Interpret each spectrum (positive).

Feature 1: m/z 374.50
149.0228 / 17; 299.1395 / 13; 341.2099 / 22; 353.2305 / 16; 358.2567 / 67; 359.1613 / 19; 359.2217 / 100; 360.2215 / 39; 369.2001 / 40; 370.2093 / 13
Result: Likely siloxane background ion. This scan alone may not settle the call. Confidence 0.93. Retention 743 s.

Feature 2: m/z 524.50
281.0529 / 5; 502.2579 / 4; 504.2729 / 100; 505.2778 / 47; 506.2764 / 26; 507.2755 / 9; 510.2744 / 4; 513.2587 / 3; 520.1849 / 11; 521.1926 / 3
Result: Likely siloxane background ion. This scan alone may not settle the call. Confidence 0.93. Retention 743 s.

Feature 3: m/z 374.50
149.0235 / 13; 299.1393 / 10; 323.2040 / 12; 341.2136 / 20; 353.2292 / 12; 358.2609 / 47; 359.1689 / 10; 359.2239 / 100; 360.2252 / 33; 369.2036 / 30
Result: Likely siloxane background ion. This scan alone may not settle the call. Confidence 0.93. Retention 744 s.

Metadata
Sample origin: Homo sapiens
MS platform: TripleTOF 5600+
Method: SWATH positive mode
Material: serum
Clinical group: NASH with hepatocellular carcinoma
Title: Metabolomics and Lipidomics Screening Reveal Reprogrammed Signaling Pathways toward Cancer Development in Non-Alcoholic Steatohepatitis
